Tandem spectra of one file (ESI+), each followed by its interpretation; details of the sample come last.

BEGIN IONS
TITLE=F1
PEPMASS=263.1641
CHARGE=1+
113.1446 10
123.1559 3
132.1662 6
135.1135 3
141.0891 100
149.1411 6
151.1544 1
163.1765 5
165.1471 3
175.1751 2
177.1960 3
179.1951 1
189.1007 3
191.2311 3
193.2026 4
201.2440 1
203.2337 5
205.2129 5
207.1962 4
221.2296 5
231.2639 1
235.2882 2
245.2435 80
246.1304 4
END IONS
Ion formula C16H23O3+; adduct and structure open. This scan alone may not settle the call. Much of the strong signal is not assigned to this ion. Retention 9.0 min.

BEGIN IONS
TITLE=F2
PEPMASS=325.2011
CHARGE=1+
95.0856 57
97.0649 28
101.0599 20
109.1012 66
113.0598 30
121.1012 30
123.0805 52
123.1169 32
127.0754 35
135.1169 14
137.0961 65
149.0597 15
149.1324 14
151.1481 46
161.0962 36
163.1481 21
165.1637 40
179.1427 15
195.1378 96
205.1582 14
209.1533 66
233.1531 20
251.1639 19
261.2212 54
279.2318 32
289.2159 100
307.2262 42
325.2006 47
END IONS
Losses from the precursor: C6H10O4 to 179.1427, C6H10O5 to 163.1481. Low-mass fragments fit 165.1637 C12H21+, 163.1481 C12H19+, 151.1481 C11H19+, 149.1324 C11H17+, 137.0961 C9H13O+, 135.1169 C10H15+, 127.0754 C7H11O2+, 123.1169 C9H15+, 123.0805 C8H11O+, 121.1012 C9H13+, 113.0598 C6H9O2+, 109.1012 C8H13+, 101.0599 C5H9O2+, 97.0649 C6H9O+, 95.0856 C7H11+. Retention 9.6 min.

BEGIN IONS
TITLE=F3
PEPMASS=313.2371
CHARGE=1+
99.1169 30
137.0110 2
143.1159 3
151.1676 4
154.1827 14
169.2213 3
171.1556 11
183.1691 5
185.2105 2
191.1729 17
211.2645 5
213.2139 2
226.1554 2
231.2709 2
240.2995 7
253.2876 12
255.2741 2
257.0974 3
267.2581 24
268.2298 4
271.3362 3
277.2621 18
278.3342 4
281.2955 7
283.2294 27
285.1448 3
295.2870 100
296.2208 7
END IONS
Losses from the precursor: HCl to 277.2621. Low-mass fragments fit 99.1169 C7H15+. Retention 9.0 min.

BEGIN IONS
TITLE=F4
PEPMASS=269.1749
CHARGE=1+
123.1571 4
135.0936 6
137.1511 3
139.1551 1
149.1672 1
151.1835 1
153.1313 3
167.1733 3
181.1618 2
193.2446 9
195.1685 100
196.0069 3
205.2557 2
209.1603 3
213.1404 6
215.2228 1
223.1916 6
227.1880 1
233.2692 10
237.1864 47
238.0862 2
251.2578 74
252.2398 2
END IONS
Ion formula C15H25O4+; adduct and structure open. This scan alone may not settle the call. Much of the strong signal is not assigned to this ion. Retention 9.1 min.

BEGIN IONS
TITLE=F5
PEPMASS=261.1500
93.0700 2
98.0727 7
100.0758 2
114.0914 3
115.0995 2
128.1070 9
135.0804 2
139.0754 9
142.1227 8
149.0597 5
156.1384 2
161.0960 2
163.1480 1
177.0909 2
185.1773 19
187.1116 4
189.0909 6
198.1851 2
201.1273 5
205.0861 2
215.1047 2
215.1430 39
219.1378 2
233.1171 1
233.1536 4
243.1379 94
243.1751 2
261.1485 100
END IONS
Unassigned. Retention 10.0 min.

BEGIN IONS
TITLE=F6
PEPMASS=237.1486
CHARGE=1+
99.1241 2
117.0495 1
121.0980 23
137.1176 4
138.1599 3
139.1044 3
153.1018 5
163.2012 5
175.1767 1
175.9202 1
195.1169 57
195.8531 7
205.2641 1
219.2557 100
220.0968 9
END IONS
Ion formula probably C14H21O3+. This scan alone may not settle the call. Much of the strong signal is not assigned to this ion. Retention 9.5 min.

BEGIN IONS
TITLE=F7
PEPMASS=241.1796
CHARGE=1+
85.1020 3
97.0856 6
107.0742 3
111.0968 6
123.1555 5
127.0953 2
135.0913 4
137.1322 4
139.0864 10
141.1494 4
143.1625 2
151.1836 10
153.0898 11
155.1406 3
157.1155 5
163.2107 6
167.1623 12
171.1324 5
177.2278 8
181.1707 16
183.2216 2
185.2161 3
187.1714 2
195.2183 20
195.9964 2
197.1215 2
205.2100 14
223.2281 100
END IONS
Ion formula C14H25O3+; adduct and structure open. This scan alone may not settle the call. Much of the strong signal is not assigned to this ion. Retention 9.0 min.

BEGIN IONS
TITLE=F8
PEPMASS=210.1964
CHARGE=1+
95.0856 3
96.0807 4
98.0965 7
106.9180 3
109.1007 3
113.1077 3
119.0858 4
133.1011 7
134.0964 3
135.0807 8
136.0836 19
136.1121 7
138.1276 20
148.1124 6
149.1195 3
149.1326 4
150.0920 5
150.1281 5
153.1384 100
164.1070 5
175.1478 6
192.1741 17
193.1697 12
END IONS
Ion C12H24N3+, likely [M+H]+ of C12H23N3; structure open. This scan alone may not settle the call. Retention 9.3 min.
Fragment ions: 96.0807 C6H10N+ | 98.0965 C6H12N+ | 136.1121 C9H14N+ loss of C3H10N2 | 138.1276 C9H16N+ loss of C3H8N2 | 150.1281 C10H16N+ loss of C2H8N2 | 153.1384 C9H17N2+ loss of C3H7N | 193.1697 C12H21N2+ loss of NH3

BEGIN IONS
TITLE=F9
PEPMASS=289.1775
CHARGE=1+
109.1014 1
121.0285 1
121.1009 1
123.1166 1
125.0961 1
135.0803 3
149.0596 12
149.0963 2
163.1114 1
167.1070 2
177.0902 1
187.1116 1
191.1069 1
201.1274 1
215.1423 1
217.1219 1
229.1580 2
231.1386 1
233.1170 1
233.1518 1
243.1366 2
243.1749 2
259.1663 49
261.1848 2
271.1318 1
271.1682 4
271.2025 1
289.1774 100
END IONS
Candidate ion formulas, none certain: C16H26NaO3+ (79% of fragment height). Losses from the precursor: CH2O to 259.1663. Low-mass fragments fit 135.0803 C9H11O+. Retention 9.9 min.

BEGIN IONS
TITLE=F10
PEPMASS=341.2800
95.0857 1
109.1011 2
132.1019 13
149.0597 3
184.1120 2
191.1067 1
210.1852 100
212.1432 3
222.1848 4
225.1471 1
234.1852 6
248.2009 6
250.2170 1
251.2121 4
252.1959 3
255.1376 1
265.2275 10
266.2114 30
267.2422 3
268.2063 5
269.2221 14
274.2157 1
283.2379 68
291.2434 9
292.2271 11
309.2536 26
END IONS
Candidate ion formulas, none certain: C19H37N2O3+ (90% of fragment height). Losses from the precursor: CH4O to 309.2536. Low-mass fragments fit 132.1019 C6H14NO2+. Retention 9.4 min.

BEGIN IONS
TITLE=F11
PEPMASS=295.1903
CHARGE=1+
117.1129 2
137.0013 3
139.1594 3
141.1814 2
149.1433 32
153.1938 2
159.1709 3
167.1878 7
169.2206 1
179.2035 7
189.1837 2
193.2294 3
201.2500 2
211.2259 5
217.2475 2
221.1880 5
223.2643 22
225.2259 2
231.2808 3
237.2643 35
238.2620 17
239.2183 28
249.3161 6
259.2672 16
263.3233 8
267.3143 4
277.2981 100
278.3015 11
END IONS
Ion formula probably C17H27O4+. This scan alone may not settle the call. Much of the strong signal is not assigned to this ion. Retention 9.8 min.

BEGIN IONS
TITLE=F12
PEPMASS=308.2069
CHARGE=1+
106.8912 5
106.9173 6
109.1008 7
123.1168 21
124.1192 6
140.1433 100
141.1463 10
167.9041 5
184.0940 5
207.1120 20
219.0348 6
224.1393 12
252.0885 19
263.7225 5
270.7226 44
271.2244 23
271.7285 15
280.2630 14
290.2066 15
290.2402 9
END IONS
Low-mass fragments fit 140.1433 C9H18N+. Retention 9.8 min.

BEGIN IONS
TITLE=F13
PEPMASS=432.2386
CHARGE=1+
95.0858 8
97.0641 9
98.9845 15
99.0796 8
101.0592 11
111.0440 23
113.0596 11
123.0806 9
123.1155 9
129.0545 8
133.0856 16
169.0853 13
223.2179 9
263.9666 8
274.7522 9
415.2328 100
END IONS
Low-mass fragments fit 129.0545 C6H9O3+, 123.0806 C8H11O+, 113.0596 C6H9O2+, 111.0440 C6H7O2+, 95.0858 C7H11+. Retention 9.5 min.

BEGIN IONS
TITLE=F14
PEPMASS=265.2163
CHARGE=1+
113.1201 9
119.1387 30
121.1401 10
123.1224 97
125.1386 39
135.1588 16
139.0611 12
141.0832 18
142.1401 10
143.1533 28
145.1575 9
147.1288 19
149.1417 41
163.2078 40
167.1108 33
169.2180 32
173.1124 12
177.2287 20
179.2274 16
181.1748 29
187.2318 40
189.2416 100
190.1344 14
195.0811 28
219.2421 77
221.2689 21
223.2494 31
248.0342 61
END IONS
Ion formula C17H29O2+; adduct and structure open. This scan alone may not settle the call. Much of the strong signal is not assigned to this ion. Retention 9.2 min.

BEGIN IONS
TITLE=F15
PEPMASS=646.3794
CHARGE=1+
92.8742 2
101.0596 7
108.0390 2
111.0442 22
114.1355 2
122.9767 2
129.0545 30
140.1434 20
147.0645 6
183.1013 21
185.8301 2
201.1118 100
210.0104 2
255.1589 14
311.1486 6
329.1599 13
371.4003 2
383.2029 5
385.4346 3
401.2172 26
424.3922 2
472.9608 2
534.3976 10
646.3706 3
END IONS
Ion formula probably C32H56NO12+. Retention 9.4 min.
Fragment ions: 101.0596 C5H9O2+ | 111.0442 C6H7O2+ | 129.0545 C6H9O3+ | 147.0645 C6H11O4+ | 183.1013 C10H15O3+ | 201.1118 C10H17O4+ | 255.1589 C14H23O4+ | 311.1486 C16H23O6+ | 329.1599 C16H25O7+ | 401.2172 C20H33O8+
Possible structures for C32H52O12 [M+NH4]+ (probability): O=C1CCCCCCC(=O)OCCCCOC(=O)CCCCC(=O)OCCCCOC(=O)CCCCC(=O)OCCCCO1 (in silico): 0.10 | none of these: 0.90

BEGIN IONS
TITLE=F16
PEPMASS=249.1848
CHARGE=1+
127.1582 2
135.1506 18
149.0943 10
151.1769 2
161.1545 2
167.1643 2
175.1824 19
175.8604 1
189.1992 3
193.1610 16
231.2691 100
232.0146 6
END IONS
Ion formula C16H25O2+; adduct and structure open. This scan alone may not settle the call. Much of the strong signal is not assigned to this ion. Retention 9.7 min.

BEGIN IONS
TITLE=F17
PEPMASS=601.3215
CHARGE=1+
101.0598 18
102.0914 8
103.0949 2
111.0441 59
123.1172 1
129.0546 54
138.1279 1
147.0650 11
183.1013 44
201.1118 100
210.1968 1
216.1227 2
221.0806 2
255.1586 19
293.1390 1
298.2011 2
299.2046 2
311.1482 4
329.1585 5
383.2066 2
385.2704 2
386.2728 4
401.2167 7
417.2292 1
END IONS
[M+H]+ of C30H48O12, probably (AA-BD)3 cyclic, O=C1CCCCC(=O)OCCCCOC(=O)CCCCC(=O)OCCCCOC(=O)CCCCC(=O)OCCCCO1. Class: Carboxylic acids and derivatives. Retention 9.4 min.
Fragment ions: 101.0598 C5H9O2+ | 111.0441 C6H7O2+ | 129.0546 C6H9O3+ | 147.0650 C6H11O4+ | 183.1013 C10H15O3+ | 201.1118 C10H17O4+ | 255.1586 C14H23O4+ | 329.1585 C16H25O7+ | 401.2167 C20H33O8+
Possible structures for C30H48O12 [M+H]+ (probability): (AA-BD)3 cyclic, O=C1CCCCC(=O)OCCCCOC(=O)CCCCC(=O)OCCCCOC(=O)CCCCC(=O)OCCCCO1: 0.81 | none of these: 0.19

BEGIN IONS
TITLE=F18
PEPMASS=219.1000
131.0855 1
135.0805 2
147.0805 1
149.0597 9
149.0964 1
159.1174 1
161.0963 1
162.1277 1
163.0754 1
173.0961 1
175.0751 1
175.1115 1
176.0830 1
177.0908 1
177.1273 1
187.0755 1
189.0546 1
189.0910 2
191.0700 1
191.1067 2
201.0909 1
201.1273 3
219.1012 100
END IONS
Ion C13H15O3+, likely [M+H]+ of C13H14O3; structure open. Retention 9.1 min.
Fragment ions: 131.0855 C10H11+ loss of C3H4O3 | 135.0805 C9H11O+ loss of C4H4O2 | 147.0805 C10H11O+ loss of C3H4O2 | 149.0597 C9H9O2+ loss of C4H6O | 149.0964 C10H13O+ loss of C3H2O2 | 161.0963 C11H13O+ loss of C2H2O2 | 163.0754 C10H11O2+ loss of C3H4O | 173.0961 C12H13O+ loss of CH2O2 | 175.0751 C11H11O2+ loss of C2H4O | 175.1115 C12H15O+ loss of CO2 | 177.0908 C11H13O2+ loss of C2H2O | 187.0755 C12H11O2+ loss of CH4O | 189.0546 C11H9O3+ loss of C2H6 | 189.0910 C12H13O2+ loss of CH2O | 191.0700 C11H11O3+ loss of C2H4 | 191.1067 C12H15O2+ loss of CO | 201.0909 C13H13O2+ loss of H2O | 219.1012 C13H15O3+ (precursor)

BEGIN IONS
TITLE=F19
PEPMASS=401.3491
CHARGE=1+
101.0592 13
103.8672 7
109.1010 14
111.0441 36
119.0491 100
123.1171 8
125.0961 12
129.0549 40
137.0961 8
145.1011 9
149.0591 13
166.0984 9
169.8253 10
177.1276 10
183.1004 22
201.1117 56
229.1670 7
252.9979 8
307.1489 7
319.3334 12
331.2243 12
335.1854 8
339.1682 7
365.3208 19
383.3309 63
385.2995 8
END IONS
Low-mass fragments fit 145.1011 C11H13+, 137.0961 C9H13O+, 129.0549 C6H9O3+, 125.0961 C8H13O+, 123.1171 C9H15+, 111.0441 C6H7O2+, 109.1010 C8H13+. Retention 9.8 min.

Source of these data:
Sample origin: Homo sapiens
Instrument: LTQ Orbitrap Velos
Study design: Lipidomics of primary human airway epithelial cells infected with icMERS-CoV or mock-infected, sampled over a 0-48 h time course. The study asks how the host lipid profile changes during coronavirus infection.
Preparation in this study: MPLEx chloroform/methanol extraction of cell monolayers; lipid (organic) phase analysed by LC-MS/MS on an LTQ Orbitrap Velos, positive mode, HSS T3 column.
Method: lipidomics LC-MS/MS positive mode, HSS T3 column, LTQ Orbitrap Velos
Time: 0 h
Material: primary human airway epithelial cells
Treatment: icMERS-CoV infection
Data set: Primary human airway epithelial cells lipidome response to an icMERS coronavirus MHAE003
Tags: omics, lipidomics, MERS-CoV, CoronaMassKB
